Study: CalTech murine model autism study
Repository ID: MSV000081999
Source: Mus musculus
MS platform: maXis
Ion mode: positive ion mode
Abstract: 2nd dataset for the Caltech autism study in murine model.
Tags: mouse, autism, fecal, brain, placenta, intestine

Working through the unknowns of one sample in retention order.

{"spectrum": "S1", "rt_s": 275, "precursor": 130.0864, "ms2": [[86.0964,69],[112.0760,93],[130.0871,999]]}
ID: Likely formula C6H11NO2 ([M+H]+, ion C6H12NO2+). A better scan would help confirm this.
Structure candidates for C6H11NO2 [M+H]+, most likely first: cyclopropyl(ethyl)carbamic acid, CCN(C(=O)O)C1CC1, p=0.20; 4-propan-2-yl-1,3-oxazolidin-2-one, CC(C)C1COC(=O)N1, p=0.03; other, p=0.77
Peak formulas, by exact mass: 130.0871 precursor; 112.0760 C6H10NO+ (loss of H2O); 86.0964 C5H12N+ (loss of CO2)

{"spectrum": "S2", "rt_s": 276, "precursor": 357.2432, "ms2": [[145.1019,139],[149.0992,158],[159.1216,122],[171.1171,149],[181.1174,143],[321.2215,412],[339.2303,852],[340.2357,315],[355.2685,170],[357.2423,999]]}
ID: Tentative composition C23H33O3+. A better scan would help confirm this.

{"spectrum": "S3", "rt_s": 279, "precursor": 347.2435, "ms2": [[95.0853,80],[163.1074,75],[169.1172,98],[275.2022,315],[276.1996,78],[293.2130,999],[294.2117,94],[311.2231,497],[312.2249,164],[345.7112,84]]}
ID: Tentative composition C18H35O6+. A better scan would help confirm this.

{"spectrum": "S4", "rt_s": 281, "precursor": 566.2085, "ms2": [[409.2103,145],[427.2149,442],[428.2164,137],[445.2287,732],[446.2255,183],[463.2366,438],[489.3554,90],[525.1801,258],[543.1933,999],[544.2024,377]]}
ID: Unknown.

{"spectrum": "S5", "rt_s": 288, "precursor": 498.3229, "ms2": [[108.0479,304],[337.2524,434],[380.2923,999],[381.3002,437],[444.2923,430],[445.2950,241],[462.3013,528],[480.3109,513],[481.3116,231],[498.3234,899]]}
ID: Tentative composition C27H48NO5S+. A better scan would help confirm this.

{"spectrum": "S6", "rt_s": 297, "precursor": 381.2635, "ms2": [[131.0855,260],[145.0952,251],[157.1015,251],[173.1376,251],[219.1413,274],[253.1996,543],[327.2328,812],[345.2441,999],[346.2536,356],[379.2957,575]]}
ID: Likely formula C22H36O5 ([M+H]+, ion C22H37O5+). Much of the strong signal is not assigned to this ion.

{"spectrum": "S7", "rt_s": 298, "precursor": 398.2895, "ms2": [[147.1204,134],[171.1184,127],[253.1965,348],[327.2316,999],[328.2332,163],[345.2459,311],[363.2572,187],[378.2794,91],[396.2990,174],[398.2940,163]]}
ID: Composition C22H40NO5+; not identified further.

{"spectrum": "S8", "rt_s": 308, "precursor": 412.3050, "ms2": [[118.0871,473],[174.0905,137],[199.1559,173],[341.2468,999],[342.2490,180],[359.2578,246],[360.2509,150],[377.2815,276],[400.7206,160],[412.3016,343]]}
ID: Tentative composition C23H42NO5+.

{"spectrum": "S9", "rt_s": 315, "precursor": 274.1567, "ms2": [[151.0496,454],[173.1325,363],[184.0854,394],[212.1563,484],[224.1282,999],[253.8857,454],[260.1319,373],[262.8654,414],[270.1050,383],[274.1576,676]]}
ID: By mass alone: 173.1325 C13H17+.

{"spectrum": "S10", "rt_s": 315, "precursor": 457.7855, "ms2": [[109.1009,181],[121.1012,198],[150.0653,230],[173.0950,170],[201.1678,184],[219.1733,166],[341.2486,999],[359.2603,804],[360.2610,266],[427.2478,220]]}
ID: By mass alone: 121.1012 C9H13+, 109.1009 C8H13+.

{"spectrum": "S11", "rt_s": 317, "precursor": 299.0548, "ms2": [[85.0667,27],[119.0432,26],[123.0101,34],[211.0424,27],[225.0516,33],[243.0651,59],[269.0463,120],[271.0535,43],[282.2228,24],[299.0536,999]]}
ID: Likely formula C16H10O6 ([M+H]+, ion C16H11O6+).

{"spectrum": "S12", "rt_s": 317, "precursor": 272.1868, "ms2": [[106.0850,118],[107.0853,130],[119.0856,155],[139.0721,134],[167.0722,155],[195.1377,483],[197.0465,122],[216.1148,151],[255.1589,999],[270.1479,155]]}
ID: By mass alone: 107.0853 C8H11+.

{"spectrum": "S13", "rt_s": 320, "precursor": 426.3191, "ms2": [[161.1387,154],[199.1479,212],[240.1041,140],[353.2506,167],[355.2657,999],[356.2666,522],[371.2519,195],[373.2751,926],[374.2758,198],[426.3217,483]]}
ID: Tentative composition C24H44NO5+. A better scan would help confirm this.

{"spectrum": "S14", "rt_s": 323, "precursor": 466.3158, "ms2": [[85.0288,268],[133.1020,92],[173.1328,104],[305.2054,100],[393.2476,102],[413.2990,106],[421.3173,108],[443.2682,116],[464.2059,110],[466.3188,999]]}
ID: Tentative composition C26H44NO6+.

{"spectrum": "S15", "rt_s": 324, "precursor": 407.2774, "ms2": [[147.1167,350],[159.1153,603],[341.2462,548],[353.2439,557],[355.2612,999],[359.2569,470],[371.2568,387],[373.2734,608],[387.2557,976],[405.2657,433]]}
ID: Tentative composition C24H39O5+.

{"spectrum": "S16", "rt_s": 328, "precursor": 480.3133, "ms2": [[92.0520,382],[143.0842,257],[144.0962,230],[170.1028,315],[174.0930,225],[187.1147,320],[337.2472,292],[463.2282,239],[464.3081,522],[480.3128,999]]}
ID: Composition C27H46NO4S+; not identified further. A better scan would help confirm this.

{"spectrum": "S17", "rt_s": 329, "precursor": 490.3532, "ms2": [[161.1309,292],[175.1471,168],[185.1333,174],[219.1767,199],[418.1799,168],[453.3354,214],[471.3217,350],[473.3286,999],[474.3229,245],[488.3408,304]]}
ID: Tentative composition C29H48NO5+.

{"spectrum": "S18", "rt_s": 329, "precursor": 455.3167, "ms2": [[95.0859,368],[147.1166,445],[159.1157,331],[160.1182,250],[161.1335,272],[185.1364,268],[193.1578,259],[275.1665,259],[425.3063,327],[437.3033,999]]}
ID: Mass differences fit CH2O to 425.3063. By mass alone: 147.1166 C11H15+, 95.0859 C7H11+.

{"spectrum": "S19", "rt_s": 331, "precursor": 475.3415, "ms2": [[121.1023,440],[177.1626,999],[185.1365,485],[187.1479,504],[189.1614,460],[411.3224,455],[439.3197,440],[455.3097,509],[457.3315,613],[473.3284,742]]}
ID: Tentative composition C29H47O5+.

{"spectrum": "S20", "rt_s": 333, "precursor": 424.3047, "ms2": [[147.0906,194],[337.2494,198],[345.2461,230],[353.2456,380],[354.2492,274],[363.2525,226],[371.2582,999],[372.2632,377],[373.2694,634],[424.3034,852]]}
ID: [M+NH4]+ of C24H38O5; a weak lead is 3-Dehydrocholic acid, CC(CCC(=O)O)C1CCC2C3C(O)CC4CC(=O)CCC4(C)C3CC(O)C12C or something close to it.

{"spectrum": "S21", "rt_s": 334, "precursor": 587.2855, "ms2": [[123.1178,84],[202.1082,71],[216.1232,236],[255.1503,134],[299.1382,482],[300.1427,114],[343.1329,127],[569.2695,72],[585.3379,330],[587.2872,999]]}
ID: Tentative composition C33H39N4O6+. This spectrum alone may not be enough to confirm it.
Structure candidates for C33H38N4O6 [M+H]+, most likely first: C=CC1=C(C)C(Cc2[nH]c(C=c3[nH]c(=CC4=NC(=O)C(C)C4=CC)c(C)c3CCC(=O)O)c(CCC(=O)O)c2C)NC1=O, p=0.22; other, p=0.78
Peak formulas, by exact mass: 587.2872 precursor; 343.1329 C23H19O3+; 299.1382 C17H19N2O3+; 216.1232 C10H18NO4+; 202.1082 C9H16NO4+

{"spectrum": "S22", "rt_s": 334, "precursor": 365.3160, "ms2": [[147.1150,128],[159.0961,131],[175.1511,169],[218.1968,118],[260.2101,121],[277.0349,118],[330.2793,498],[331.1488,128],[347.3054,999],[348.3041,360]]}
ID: Composition C22H41N2O2+; not identified further.

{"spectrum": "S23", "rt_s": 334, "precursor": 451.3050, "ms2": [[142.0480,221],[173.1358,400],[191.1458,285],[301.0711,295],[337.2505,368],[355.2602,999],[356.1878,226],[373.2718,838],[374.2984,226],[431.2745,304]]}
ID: Tentative composition C26H43O6+. Much of the strong signal is not assigned to this ion.

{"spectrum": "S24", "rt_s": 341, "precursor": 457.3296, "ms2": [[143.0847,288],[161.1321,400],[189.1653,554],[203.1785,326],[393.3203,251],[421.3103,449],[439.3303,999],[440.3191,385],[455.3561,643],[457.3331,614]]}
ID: Tentative composition C29H45O4+. A better scan would help confirm this. Much of the strong signal is not assigned to this ion.

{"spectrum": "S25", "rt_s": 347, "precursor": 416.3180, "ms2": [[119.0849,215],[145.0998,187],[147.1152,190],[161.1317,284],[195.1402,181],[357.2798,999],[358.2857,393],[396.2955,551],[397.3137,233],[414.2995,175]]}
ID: By mass alone: 119.0849 C9H11+.

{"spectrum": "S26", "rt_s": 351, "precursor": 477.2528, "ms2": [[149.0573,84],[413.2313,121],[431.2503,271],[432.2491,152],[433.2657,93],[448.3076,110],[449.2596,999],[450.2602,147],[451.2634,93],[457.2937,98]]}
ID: No confident match or formula.

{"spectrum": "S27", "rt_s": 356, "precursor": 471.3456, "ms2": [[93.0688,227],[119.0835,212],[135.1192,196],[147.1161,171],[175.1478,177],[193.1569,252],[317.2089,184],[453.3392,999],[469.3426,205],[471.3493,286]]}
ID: Tentative composition C30H47O4+.

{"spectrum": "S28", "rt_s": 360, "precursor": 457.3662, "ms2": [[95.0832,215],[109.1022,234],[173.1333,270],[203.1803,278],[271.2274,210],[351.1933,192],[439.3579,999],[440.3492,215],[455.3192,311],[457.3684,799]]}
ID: Tentative composition C30H49O3+.
Peak formulas, by exact mass: 457.3684 precursor; 439.3579 C30H47O2+ (loss of H2O); 271.2274 C16H31O3+ (loss of C14H18); 203.1803 C15H23+; 173.1333 C13H17+

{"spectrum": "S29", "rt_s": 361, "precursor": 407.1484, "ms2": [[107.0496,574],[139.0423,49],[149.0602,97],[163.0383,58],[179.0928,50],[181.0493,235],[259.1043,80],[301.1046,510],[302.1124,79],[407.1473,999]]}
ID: Likely formula C24H22O6 ([M+H]+, ion C24H23O6+).
Structure candidates for C24H22O6 [M+H]+, most likely first: COc1ccc(C2c3ccc(O)cc3OCC2c2ccc(O)cc2)c(O)c1C(C)=O, p=0.32; COc1cc(O)c(C(C)=O)cc1C1CC(c2ccc(O)cc2)Oc2cc(O)ccc21, p=0.08; COc1cc(O)c(C(C)=O)cc1C1c2ccc(O)cc2OCC1c1ccc(O)cc1, p=0.07; COc1ccc(C2CC(c3ccc(O)cc3)Oc3cc(O)ccc32)c(O)c1C(C)=O, p=0.06; other, p=0.47
Peak formulas, by exact mass: 407.1473 precursor; 181.0493 C9H9O4+; 163.0383 C9H7O3+; 149.0602 C9H9O2+; 107.0496 C7H7O+

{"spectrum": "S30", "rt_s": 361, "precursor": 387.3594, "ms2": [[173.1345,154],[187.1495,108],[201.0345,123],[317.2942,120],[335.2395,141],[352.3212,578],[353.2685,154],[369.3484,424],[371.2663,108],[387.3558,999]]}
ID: Mass differences fit H2O to 369.3484.

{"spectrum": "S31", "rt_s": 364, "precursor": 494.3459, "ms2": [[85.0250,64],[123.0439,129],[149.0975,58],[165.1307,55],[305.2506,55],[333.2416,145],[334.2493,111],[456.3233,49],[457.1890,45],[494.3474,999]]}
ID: Tentative composition C28H48NO6+. A better scan would help confirm this.

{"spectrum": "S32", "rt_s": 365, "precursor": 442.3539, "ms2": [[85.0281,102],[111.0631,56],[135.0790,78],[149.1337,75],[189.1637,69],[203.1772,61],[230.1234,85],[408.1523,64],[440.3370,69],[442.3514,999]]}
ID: Composition C25H48NO5+; not identified further. A better scan would help confirm this.

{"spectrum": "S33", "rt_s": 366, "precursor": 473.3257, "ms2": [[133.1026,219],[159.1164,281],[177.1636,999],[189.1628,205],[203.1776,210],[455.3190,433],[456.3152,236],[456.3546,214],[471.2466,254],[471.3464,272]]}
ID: Composition C29H45O5+; not identified further. Much of the strong signal is not assigned to this ion.

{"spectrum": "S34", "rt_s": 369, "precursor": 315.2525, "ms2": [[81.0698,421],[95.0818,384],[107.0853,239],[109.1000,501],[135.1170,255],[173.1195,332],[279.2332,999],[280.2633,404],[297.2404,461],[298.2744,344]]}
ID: Likely formula C18H34O4 ([M+H]+, ion C18H35O4+).
